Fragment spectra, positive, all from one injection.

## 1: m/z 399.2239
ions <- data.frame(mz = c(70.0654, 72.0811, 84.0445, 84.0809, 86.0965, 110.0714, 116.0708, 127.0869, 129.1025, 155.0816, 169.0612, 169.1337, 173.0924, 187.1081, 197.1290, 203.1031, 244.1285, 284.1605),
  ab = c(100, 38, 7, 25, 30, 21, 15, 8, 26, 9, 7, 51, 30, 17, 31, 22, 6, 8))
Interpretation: Ion formula probably C18H31N4O6+. The call may need more than this one scan. (p = 0.69). Retention 0.6 min.
Peak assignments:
284.1605 C13H22N3O4+
244.1285 C10H18N3O4+
203.1031 C8H15N2O4+
197.1290 C10H17N2O2+
187.1081 C8H15N2O3+
173.0924 C7H13N2O3+
169.1337 C9H17N2O+
169.0612 C7H9N2O3+
155.0816 C7H11N2O2+
129.1025 C6H13N2O+
127.0869 C6H11N2O+
116.0708 C5H10NO2+
110.0714 C5H8N3+
86.0965 C5H12N+
84.0809 C5H10N+
84.0445 C4H6NO+
72.0811 C4H10N+
70.0654 C4H8N+

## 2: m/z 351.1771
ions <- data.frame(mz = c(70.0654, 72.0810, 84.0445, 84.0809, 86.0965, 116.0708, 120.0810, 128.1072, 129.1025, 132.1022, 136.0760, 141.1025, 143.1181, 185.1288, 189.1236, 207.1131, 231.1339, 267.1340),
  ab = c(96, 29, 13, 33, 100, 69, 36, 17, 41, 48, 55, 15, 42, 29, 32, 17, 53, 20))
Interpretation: Ion C14H27N2O8+, likely [M+H]+ of C14H26N2O8; structure open. This scan alone may not settle the call. (p = 0.74). Retention 0.8 min.
Peak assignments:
267.1340 C13H19N2O4+ loss of CH8O4
231.1339 C10H19N2O4+
207.1131 C11H15N2O2+
189.1236 C8H17N2O3+
185.1288 C9H17N2O2+
143.1181 C7H15N2O+
141.1025 C7H13N2O+
136.0760 C8H10NO+
132.1022 C6H14NO2+
129.1025 C6H13N2O+
128.1072 C7H14NO+
120.0810 C8H10N+
116.0708 C5H10NO2+
86.0965 C5H12N+
84.0809 C5H10N+
84.0445 C4H6NO+
72.0810 C4H10N+
70.0654 C4H8N+

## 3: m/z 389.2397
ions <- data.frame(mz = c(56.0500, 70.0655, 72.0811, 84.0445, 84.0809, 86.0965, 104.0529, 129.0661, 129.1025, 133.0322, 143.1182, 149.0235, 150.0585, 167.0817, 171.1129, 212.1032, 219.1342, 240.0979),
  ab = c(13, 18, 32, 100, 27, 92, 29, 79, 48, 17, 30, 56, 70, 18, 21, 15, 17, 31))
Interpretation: Ion C17H33N4O6+, likely [M+H]+ of C17H32N4O6; structure open. This scan alone may not settle the call. (p = 0.90). Retention 1.1 min.
Peak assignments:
219.1342 C9H19N2O4+
212.1032 C9H14N3O3+
171.1129 C8H15N2O2+
167.0817 C8H11N2O2+
149.0235 C8H5O3+
143.1182 C7H15N2O+
129.1025 C6H13N2O+
129.0661 C5H9N2O2+
86.0965 C5H12N+
84.0809 C5H10N+
84.0445 C4H6NO+
72.0811 C4H10N+
70.0655 C4H8N+
56.0500 C3H6N+

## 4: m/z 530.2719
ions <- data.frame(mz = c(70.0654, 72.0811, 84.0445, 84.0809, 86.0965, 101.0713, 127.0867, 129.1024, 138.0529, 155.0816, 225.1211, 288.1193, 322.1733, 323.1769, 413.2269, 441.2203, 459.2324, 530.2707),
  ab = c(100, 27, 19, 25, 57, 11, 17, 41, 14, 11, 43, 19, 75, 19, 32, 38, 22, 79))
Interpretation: Ion formula probably C23H37N7NaO6+. This ion alone may not settle the call. (p = 0.71). Retention 1.2 min.
Peak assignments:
530.2707 precursor
459.2324 C20H32N6NaO5+ loss of C3H5NO
413.2269 C19H30N6NaO3+
225.1211 C9H18N2NaO3+
155.0816 C7H11N2O2+
129.1024 C6H13N2O+
127.0867 C6H11N2O+
101.0713 C4H9N2O+
86.0965 C5H12N+
84.0809 C5H10N+
84.0445 C4H6NO+
72.0811 C4H10N+
70.0654 C4H8N+

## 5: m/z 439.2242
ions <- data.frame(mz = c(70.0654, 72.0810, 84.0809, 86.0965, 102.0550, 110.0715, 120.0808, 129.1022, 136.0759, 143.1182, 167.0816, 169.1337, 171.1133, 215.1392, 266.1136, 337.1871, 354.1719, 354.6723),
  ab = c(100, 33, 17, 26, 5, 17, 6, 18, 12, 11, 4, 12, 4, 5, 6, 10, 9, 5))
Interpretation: By mass alone: 169.1337 C9H17N2O+, 143.1182 C7H15N2O+, 136.0759 C8H10NO+, 129.1022 C6H13N2O+, 120.0808 C8H10N+, 110.0715 C5H8N3+, 86.0965 C5H12N+, 84.0809 C5H10N+, 72.0810 C4H10N+, 70.0654 C4H8N+. Commonly read as 110.0715 (histidine immonium), 86.0965 (leucine or isoleucine immonium), 84.0809 (lysine or pipecolate immonium), though other structures fit. No formula scored well. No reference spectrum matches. Retention 1.8 min.

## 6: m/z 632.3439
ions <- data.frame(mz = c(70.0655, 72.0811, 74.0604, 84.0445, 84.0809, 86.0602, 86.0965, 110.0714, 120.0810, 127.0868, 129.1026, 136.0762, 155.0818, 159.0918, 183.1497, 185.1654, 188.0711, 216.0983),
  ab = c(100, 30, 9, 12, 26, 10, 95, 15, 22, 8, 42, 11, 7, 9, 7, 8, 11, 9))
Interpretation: By mass alone: 159.0918 C10H11N2+, 155.0818 C7H11N2O2+, 136.0762 C8H10NO+, 129.1026 C6H13N2O+, 127.0868 C6H11N2O+, 120.0810 C8H10N+, 110.0714 C5H8N3+, 86.0965 C5H12N+, 86.0602 C4H8NO+, 84.0809 C5H10N+, 84.0445 C4H6NO+, 74.0604 C3H8NO+, 72.0811 C4H10N+, 70.0655 C4H8N+. Commonly read as 120.0810 (phenylalanine immonium), 110.0714 (histidine immonium), 86.0965 (leucine or isoleucine immonium), though other structures fit. No formula scored well. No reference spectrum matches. Retention 2.7 min.

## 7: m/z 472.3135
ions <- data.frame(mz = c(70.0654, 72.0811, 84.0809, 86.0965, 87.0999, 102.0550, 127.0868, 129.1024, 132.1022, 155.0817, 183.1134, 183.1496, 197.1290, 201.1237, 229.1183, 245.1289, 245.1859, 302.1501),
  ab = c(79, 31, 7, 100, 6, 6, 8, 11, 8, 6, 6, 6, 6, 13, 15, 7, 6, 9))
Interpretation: Ion formula probably C22H42N5O6+. This ion alone may not settle the call. (p = 0.57). Retention 2.9 min.
Peak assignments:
245.1859 C12H25N2O3+
245.1289 C14H17N2O2+
229.1183 C10H17N2O4+
201.1237 C9H17N2O3+
197.1290 C10H17N2O2+
183.1496 C10H19N2O+
183.1134 C9H15N2O2+
155.0817 C7H11N2O2+
132.1022 C6H14NO2+
129.1024 C6H13N2O+
127.0868 C6H11N2O+
102.0550 C4H8NO2+
86.0965 C5H12N+
84.0809 C5H10N+
72.0811 C4H10N+
70.0654 C4H8N+

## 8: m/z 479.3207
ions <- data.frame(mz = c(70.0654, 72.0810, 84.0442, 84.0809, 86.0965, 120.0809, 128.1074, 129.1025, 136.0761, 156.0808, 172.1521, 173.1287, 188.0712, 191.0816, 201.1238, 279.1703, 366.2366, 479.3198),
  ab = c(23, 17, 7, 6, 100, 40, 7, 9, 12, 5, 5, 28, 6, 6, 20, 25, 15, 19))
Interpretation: Ion formula probably C23H44N4NaO5+. (p = 0.51). Retention 3.1 min.
Peak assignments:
479.3198 precursor
366.2366 C17H33N3NaO4+
279.1703 C15H23N2O3+
201.1238 C9H17N2O3+
191.0816 C10H11N2O2+
188.0712 C11H10NO2+
173.1287 C8H17N2O2+
156.0808 C11H10N+
136.0761 C8H10NO+
129.1025 C6H13N2O+
128.1074 C7H14NO+
120.0809 C8H10N+
86.0965 C5H12N+
84.0809 C5H10N+
84.0442 C4H6NO+
72.0810 C4H10N+
70.0654 C4H8N+

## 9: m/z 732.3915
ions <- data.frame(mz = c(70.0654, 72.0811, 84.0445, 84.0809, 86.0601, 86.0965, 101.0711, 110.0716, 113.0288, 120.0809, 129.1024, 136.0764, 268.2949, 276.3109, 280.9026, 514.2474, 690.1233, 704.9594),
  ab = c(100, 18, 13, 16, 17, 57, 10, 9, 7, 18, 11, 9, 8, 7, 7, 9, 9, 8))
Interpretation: By mass alone: 136.0764 C8H10NO+, 129.1024 C6H13N2O+, 120.0809 C8H10N+, 110.0716 C5H8N3+, 101.0711 C4H9N2O+, 86.0965 C5H12N+, 86.0601 C4H8NO+, 84.0809 C5H10N+, 84.0445 C4H6NO+, 72.0811 C4H10N+, 70.0654 C4H8N+. Commonly read as 120.0809 (phenylalanine immonium), 86.0965 (leucine or isoleucine immonium), 84.0809 (lysine or pipecolate immonium), though other structures fit. No formula scored well. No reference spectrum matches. Retention 3.2 min.

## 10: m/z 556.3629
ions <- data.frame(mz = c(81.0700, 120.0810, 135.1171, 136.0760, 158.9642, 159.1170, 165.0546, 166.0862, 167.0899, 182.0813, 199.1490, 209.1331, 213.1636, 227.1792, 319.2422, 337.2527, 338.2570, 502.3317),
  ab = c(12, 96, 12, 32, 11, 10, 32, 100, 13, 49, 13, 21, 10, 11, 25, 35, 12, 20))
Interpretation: Ion C33H50NO6+, likely [M+H]+ of C33H49NO6; structure open. Likely class: Steroids and steroid derivatives. (p = 0.96). Retention 4.5 min.
Peak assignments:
502.3317 C33H44NO3+ loss of 3 H2O
337.2527 C24H33O+
319.2422 C24H31+
227.1792 C17H23+
213.1636 C16H21+
209.1331 C16H17+
199.1490 C15H19+
182.0813 C9H12NO3+
166.0862 C9H12NO2+
165.0546 C9H9O3+
159.1170 C12H15+
136.0760 C8H10NO+
135.1171 C10H15+
120.0810 C8H10N+
81.0700 C6H9+
Chance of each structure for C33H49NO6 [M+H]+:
Phe-CA, CC(CCC(=O)NC(Cc1ccccc1)C(=O)O)C1CCC2C3C(O)CC4CC(O)CCC4(C)C3CC(O)C12C 0.26
Tyr-HDCA, CC(CCC(=O)NC(Cc1ccc(O)cc1)C(=O)O)C1CCC2C3CC(O)C4CC(O)CCC4(C)C3CCC12C (in silico) 0.12
something else 0.62

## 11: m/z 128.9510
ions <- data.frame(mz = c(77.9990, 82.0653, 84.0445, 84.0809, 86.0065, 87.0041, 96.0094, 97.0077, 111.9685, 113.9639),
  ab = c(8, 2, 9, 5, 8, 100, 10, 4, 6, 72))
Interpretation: No formula scored well. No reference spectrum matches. Retention 8.5 min.

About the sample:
Species: Clostridium perfringes
Acquired on: Q Exactive
Preparation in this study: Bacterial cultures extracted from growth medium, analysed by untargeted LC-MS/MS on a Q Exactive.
Strain: G000013285 | Clostridium perfringens ATCC 13124
Time: 72 h
Treatment: bile acids added
Material: bacterial culture
Dataset: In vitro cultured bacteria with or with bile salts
Keywords: Bile acids, Mono-culture
